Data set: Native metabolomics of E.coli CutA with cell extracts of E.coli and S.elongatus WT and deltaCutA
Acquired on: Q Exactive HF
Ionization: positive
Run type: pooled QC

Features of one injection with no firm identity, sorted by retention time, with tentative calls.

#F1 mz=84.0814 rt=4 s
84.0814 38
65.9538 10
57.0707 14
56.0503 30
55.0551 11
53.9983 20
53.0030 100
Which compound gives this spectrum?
Likely formula C5H9N ([M+H]+, ion C5H10N+).

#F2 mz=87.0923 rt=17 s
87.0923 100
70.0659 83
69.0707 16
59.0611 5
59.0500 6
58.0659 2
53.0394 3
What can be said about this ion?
Likely formula C4H10N2 ([M+H]+, ion C4H11N2+). Estimated probability 0.74.
Peak formulas, by exact mass: 87.0923: C4H11N2+ precursor | 70.0659: C4H8N+ (NH3 lost) | 59.0611: C2H7N2+ (C2H4 lost)
Structure candidates for C4H10N2 [M+H]+, most likely first: 3-methylcyclopropane-1,2-diamine, CC1C(N)C1N: 0.06 | 2-methylpropanimidamide, CC(C)C(=N)N: 0.03 | 1-Aminopyrrolidine, NN1CCCC1: 0.03 | none of these: 0.88

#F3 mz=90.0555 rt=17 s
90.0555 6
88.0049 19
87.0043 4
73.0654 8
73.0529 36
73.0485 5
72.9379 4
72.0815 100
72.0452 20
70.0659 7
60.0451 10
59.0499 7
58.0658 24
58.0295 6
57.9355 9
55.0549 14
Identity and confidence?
Neutral losses: H2O to 72.0452, CH2O to 60.0451.

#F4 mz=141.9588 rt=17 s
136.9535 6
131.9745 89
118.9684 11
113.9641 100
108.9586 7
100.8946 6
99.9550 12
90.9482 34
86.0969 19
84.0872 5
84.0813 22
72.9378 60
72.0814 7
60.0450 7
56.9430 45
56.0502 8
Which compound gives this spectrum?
Likely inorganic or metal-containing ion. Estimated probability 0.80.

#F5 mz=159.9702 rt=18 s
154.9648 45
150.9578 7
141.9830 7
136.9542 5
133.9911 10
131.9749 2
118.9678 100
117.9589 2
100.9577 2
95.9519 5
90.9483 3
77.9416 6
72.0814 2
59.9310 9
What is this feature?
Likely inorganic or metal-containing ion. Estimated probability 0.80.

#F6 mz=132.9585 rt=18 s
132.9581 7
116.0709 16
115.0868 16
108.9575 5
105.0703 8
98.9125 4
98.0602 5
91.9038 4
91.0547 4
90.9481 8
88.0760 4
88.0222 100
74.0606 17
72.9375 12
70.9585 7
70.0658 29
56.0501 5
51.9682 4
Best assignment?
Neutral losses: C2H4O2 to 72.9375.

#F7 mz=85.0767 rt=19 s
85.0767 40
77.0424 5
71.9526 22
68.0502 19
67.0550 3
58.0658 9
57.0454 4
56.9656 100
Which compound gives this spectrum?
Neutral losses: NH3 to 68.0502.

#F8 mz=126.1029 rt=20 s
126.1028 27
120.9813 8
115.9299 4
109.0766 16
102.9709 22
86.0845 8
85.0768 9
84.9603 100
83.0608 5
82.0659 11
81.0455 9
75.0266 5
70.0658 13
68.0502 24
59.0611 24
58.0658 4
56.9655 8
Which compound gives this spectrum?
Likely formula C6H11N3 ([M+H]+, ion C6H12N3+). Some main peaks are unassigned, so the spectrum may be mixed.

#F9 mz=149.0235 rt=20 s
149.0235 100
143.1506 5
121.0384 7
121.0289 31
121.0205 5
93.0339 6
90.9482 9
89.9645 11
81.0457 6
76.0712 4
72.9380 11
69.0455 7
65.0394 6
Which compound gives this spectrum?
Ion formula C8H5O3+; adduct and structure open.

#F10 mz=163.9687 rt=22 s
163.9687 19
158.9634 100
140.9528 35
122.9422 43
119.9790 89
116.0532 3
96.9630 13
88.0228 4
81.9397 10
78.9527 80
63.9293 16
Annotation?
Likely inorganic or metal-containing ion. Estimated probability 0.80.

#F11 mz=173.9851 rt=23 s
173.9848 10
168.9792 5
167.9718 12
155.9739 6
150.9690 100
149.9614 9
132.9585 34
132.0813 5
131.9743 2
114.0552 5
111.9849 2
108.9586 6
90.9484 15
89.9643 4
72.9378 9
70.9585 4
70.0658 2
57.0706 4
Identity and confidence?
Likely inorganic or metal-containing ion. Estimated probability 0.80.

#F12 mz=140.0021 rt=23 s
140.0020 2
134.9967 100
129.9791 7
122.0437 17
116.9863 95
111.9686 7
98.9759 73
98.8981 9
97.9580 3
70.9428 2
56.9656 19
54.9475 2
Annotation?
Likely inorganic or metal-containing ion. Estimated probability 0.80.

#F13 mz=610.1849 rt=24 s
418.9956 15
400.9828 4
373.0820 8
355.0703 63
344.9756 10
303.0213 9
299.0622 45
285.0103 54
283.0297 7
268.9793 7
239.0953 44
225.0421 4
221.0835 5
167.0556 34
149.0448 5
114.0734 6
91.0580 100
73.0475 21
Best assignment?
Likely siloxane background ion. Estimated probability 0.95.

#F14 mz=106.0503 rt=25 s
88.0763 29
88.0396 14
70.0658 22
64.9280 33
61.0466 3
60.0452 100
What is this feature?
Neutral losses: H2O to 88.0396, CH2O2 to 60.0452.

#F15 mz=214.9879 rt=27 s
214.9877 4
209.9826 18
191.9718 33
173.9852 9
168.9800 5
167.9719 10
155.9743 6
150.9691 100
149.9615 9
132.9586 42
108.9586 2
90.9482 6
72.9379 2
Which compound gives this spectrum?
Likely inorganic or metal-containing ion. Estimated probability 0.80.

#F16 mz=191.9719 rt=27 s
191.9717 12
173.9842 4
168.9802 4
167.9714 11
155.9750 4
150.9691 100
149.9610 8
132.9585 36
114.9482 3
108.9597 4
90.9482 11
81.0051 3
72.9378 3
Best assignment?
Likely inorganic or metal-containing ion. Estimated probability 0.80.

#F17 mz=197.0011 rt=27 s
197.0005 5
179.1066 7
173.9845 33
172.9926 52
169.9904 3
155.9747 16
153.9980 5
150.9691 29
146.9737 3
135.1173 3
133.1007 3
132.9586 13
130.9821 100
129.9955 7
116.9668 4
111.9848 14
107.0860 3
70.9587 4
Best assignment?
Likely inorganic or metal-containing ion. Estimated probability 0.80.

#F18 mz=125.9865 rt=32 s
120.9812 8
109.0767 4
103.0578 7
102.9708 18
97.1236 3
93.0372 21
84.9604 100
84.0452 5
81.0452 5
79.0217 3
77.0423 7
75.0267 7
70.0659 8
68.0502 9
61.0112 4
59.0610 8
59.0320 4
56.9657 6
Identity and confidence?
Probably not a sample metabolite as such: calcium adduct ion, CaC3H4NO2+. Estimated probability 0.89.

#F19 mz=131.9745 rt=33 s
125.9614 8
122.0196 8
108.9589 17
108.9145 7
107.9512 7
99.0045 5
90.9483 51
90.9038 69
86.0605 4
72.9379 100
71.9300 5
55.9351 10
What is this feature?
Likely inorganic or metal-containing ion. Estimated probability 0.80.

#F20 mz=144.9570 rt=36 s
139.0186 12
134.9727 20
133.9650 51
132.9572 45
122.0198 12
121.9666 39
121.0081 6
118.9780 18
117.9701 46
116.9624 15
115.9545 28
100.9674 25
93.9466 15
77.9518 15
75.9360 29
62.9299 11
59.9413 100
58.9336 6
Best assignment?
Likely inorganic or metal-containing ion. Estimated probability 0.80.

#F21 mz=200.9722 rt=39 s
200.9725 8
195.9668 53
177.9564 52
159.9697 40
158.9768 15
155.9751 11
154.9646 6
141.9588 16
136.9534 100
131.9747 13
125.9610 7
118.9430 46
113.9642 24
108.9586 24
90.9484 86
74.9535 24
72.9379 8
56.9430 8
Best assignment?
Likely inorganic or metal-containing ion. Estimated probability 0.80.

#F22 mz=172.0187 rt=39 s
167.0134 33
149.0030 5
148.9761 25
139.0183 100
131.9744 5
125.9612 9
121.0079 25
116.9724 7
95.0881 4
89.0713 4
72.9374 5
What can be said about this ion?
Probably not a sample metabolite as such: calcium adduct ion, CaC7H6N3+. Estimated probability 0.71.

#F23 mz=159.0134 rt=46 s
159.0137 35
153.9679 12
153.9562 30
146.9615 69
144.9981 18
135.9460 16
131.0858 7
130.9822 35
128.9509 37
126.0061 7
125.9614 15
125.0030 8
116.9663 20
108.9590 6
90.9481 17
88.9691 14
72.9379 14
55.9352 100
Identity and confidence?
Likely inorganic or metal-containing ion. Estimated probability 0.80.

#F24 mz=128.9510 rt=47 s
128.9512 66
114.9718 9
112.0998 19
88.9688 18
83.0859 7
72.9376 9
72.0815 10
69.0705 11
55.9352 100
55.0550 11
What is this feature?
Probably not a sample metabolite as such: iron adduct ion, FeC2H3NO2+. Estimated probability 0.97.

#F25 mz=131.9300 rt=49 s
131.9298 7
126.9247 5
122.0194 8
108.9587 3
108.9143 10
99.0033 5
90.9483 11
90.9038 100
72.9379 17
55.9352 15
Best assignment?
Likely inorganic or metal-containing ion. Estimated probability 0.80.
